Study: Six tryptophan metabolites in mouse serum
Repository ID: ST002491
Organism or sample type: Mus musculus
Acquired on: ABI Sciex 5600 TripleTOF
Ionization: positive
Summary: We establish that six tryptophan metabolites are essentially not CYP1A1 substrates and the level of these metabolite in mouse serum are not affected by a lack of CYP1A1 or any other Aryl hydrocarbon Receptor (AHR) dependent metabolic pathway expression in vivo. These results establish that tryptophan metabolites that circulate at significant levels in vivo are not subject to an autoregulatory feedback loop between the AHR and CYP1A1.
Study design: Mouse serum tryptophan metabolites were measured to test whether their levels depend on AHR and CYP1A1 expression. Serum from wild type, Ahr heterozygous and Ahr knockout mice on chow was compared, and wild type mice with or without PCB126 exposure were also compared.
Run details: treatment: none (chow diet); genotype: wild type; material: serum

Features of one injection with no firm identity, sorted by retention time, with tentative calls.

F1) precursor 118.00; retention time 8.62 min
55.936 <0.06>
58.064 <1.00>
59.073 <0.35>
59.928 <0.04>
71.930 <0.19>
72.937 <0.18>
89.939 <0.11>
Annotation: Reads as inorganic or metal-containing ion. A better scan would help confirm this. Confidence 0.78.

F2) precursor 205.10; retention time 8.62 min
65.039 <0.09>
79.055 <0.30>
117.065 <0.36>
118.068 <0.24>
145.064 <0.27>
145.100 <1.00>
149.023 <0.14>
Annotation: Reads as inorganic or metal-containing ion. A better scan would help confirm this. Confidence 0.78.

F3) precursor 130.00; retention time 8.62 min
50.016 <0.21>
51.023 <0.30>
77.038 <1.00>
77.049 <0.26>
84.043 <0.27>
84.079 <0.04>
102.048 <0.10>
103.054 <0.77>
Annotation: Reads as inorganic or metal-containing ion. A better scan would help confirm this. Confidence 0.77.

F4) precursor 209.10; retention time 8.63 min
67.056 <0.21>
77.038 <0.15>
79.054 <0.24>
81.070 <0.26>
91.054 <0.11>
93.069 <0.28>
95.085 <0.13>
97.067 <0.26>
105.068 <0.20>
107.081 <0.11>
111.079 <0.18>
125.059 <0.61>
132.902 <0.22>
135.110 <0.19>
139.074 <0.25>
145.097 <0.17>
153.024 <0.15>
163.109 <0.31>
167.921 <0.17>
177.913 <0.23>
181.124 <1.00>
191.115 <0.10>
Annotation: Reads as inorganic or metal-containing ion. A better scan would help confirm this. Confidence 0.78.

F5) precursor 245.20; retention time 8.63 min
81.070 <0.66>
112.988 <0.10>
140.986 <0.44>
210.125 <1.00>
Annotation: Reads as inorganic or metal-containing ion. A better scan would help confirm this. Confidence 0.78.

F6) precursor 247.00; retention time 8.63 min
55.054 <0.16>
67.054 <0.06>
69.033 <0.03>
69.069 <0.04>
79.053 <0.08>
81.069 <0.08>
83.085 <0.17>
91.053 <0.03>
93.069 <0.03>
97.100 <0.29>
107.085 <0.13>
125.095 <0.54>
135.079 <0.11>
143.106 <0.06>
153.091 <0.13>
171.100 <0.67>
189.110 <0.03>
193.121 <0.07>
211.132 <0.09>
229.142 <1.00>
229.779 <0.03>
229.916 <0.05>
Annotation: Reads as inorganic or metal-containing ion. A better scan would help confirm this. Confidence 0.78.

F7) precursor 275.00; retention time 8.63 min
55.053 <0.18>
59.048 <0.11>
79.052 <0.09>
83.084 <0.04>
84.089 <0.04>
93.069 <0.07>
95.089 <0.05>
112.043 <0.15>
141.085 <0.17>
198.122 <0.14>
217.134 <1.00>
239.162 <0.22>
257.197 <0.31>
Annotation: Reads as inorganic or metal-containing ion. A better scan would help confirm this. Confidence 0.78.

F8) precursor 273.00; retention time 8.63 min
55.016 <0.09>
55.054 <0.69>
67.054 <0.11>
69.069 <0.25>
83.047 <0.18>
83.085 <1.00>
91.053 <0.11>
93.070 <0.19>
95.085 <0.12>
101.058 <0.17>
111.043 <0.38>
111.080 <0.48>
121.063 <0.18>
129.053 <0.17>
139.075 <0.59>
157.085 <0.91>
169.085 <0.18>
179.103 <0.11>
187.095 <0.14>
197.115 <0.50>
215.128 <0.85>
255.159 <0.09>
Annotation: Reads as inorganic or metal-containing ion. A better scan would help confirm this. Confidence 0.78.
